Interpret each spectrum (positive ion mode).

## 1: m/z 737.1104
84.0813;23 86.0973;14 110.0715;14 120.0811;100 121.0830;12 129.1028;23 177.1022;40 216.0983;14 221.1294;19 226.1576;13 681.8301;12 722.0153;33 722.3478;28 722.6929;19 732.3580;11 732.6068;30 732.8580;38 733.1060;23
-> No confident match or formula. The spectrum may be mixed. Retention 6.1 min. Collision energy 15.

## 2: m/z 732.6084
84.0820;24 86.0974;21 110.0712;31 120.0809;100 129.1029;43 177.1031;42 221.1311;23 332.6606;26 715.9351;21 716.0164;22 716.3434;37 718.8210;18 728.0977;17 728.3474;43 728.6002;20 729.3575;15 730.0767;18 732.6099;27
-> No annotation. The spectrum may be mixed. Retention 6.1 min. Collision energy 15.

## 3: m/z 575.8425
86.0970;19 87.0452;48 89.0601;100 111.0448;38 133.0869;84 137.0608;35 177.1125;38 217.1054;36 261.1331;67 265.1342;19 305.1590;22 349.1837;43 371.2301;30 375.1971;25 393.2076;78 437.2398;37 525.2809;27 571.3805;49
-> Unassigned. The spectrum may be mixed. Retention 6.1 min. Collision energy 15.

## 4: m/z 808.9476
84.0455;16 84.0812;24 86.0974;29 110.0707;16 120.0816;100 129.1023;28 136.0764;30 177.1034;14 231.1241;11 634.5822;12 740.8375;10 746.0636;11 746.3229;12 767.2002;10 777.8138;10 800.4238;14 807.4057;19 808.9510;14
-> Not annotated. The spectrum may be mixed. Retention 6.1 min. Collision energy 15.

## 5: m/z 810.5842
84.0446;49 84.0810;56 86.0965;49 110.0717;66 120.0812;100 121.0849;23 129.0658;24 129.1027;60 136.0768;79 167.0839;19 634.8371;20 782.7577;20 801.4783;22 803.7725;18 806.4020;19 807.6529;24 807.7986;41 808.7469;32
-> Unknown. The spectrum may be mixed. Retention 6.2 min. Collision energy 15.

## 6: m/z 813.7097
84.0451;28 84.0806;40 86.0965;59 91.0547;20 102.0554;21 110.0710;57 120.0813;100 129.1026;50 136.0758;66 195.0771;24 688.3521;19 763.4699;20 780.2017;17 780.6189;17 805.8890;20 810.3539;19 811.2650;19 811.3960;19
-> Unknown. The spectrum may be mixed. Retention 6.2 min. Collision energy 15.

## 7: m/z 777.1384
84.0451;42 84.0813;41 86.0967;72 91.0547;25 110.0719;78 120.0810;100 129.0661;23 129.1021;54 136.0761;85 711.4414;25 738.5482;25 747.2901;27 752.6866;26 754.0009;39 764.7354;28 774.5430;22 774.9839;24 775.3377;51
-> Not annotated. The spectrum may be mixed. Retention 6.2 min. Collision energy 15.

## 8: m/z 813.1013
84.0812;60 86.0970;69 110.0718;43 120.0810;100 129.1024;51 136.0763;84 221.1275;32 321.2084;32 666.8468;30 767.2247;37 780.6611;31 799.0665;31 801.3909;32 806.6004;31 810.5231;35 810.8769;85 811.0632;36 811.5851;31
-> Unassigned. The spectrum may be mixed. Retention 6.3 min. Collision energy 15.

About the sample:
Acquired on: Waters SYNAPT G2-S
